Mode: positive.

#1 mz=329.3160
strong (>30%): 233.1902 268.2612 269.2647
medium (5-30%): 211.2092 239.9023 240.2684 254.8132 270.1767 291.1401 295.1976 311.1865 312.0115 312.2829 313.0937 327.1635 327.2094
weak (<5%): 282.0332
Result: The ion is C19H41N2O2+. This scan alone may not settle the call. Some main peaks are unassigned, so the spectrum may be mixed. Retention time: 6.1 min.

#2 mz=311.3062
strong (>30%): 268.2639 [C17H34NO+ loss of C2H5N] 269.2668 282.2779 [C18H36NO+ loss of CH3N] 283.2787
medium (5-30%): 223.1095 229.1086 232.0863 242.0511 242.2481 [C15H32NO+ loss of C4H7N] 259.0332 269.0995 271.2051 281.1074 284.2774 285.2275 295.1425
weak (<5%): 302.0527
Result: Ion formula probably C19H39N2O+. Another ion of the same compound would help confirm this. Confidence 0.87. Retention time: 6.1 min.

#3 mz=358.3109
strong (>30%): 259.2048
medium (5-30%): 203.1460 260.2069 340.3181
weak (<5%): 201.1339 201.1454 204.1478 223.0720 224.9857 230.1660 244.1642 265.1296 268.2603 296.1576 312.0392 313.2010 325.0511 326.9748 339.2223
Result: Candidate ion formulas, none certain: C24H40NO+ (25% of fragment height). Retention time: 6.2 min.

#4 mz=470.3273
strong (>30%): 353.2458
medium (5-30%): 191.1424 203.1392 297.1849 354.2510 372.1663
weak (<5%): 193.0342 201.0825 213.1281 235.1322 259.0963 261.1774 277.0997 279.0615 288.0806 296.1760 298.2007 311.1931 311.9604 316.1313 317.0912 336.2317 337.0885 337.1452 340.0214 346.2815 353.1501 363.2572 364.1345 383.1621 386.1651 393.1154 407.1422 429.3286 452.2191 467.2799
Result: Candidate ion formulas, none certain: C29H44NO4+ (37% of fragment height). Retention time: 6.2 min.

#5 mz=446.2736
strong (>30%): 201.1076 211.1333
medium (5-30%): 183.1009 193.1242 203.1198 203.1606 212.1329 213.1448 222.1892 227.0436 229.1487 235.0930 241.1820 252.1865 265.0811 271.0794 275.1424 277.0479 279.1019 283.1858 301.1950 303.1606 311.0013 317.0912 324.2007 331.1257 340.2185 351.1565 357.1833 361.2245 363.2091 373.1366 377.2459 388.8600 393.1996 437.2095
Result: Ion formula probably C22H40NO8+. Some main peaks are unassigned, so the spectrum may be mixed. Retention time: 6.3 min.

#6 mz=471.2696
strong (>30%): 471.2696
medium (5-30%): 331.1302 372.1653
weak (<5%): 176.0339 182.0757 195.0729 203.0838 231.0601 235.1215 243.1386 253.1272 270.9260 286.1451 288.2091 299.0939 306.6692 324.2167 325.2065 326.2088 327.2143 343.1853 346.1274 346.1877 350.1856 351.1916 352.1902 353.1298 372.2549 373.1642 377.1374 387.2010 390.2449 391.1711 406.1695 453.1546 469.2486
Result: Ion formula probably C26H40NaO6+. This scan alone may not settle the call. Retention time: 6.3 min.

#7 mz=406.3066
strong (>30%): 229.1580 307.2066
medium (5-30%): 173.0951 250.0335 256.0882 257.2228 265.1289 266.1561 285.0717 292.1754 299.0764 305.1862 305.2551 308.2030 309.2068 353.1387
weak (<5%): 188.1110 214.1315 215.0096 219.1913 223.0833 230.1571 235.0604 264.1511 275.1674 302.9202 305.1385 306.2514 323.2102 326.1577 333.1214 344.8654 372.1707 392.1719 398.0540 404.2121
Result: Candidate ion formulas, none certain: C21H45NO4P+ (38% of fragment height). Retention time: 6.4 min.

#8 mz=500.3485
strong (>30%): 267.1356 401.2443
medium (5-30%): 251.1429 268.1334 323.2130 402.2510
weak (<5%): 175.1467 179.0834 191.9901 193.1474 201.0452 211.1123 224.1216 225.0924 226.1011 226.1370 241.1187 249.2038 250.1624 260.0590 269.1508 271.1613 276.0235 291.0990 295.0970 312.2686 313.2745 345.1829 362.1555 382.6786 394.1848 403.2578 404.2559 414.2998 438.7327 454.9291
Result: Candidate ion formulas, none certain: C29H46N3O4+ (71% of fragment height). Retention time: 6.4 min.

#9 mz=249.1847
strong (>30%): 193.1227 [C12H17O2+ loss of C4H8] 233.1532 [C15H21O2+ loss of CH4] 249.1857 [precursor]
medium (5-30%): 177.0891 194.1257 214.1647 219.0662 228.1054 234.1557 234.2063 237.0730 239.9436
weak (<5%): 238.7358
Result: Ion formula probably C16H25O2+. Confidence 0.88. Retention time: 6.6 min.

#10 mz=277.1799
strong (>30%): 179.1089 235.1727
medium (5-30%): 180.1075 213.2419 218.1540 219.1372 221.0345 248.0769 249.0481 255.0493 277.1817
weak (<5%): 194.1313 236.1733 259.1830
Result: The ion is C17H25O3+. This scan alone may not settle the call. Some main peaks are unassigned, so the spectrum may be mixed. Retention time: 6.8 min.

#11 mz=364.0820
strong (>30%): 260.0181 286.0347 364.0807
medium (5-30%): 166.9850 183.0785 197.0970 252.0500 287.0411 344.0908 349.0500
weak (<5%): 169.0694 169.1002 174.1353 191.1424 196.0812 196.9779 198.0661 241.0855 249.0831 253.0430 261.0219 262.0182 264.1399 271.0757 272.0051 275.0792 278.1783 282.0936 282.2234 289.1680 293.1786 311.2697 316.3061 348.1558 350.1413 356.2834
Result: Precursor loses C6H6 to 286.0347. Retention time: 7.0 min.

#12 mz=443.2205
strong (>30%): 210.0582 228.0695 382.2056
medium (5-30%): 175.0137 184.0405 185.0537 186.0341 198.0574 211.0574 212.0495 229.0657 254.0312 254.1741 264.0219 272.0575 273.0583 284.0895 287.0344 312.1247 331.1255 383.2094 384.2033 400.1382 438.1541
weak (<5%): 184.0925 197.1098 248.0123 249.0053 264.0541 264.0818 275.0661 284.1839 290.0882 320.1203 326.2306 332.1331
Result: Candidate ion formulas, none certain: C21H35N2O6S+ (72% of fragment height). Retention time: 7.1 min.

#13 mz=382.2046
strong (>30%): 191.1427 [C13H19O+]
medium (5-30%): 175.1117 [C12H15O+] 192.1467 210.0567 217.0571 341.1194 359.1292 360.1311 377.1429 380.3272
weak (<5%): 167.9895 168.0772 184.0493 187.0473 195.9802 199.1465 225.2032 228.0743 228.1976 229.0670 230.0722 235.9413 255.0674 [C12H15O4S+] 265.1606 299.1752 303.1165 312.1295 339.2223 345.1200 359.0961 363.1172 375.1246 375.2705 377.3049 378.1432 380.2824
Result: Ion formula probably C20H32NO4S+. Confidence 0.57. Retention time: 7.2 min.

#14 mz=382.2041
strong (>30%): 191.1420 [C13H19O+]
medium (5-30%): 175.1122 [C12H15O+] 180.0688 [C6H14NO3S+] 184.0379 222.0892 228.0690 [C10H14NO3S+] 233.0954 273.0941 274.1250 296.2093 357.2218 359.1340 376.0964 377.1398 378.1368 379.1685
weak (<5%): 186.0875 187.1142 191.1831 192.1022 192.1511 198.2134 230.0427 249.1652 260.0091 270.0798 275.1792 299.0975 299.2536 303.1097 312.1221 314.0096 341.1169 355.1557 359.0851 369.7107
Result: Ion formula probably C20H32NO4S+. Confidence 0.59. Retention time: 7.2 min.

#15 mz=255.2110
strong (>30%): 173.1324 [C13H17+ loss of C6H10] 185.1318 [C14H17+ loss of C5H10] 199.9625
medium (5-30%): 165.9742 186.1382 199.1535 200.1622 201.9617 223.1530
weak (<5%): 166.9860 171.1147 172.1209 172.1720 174.1395 182.0966 185.2132 187.1359 200.9722 201.0527 201.9909 211.0457 214.1680
Result: Ion formula probably C19H27+. Possibly formed in the source. Confidence 0.82. Retention time: 7.2 min.

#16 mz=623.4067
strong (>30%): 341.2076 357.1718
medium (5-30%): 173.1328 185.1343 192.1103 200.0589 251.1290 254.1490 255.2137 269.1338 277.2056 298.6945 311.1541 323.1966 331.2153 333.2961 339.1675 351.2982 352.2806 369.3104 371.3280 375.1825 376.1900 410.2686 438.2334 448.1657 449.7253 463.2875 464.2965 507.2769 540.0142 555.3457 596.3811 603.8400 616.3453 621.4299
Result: The ion is C40H56NaO4+. This scan alone may not settle the call. Retention time: 7.3 min.

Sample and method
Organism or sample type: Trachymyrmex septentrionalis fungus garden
Instrument: maXis
Sample: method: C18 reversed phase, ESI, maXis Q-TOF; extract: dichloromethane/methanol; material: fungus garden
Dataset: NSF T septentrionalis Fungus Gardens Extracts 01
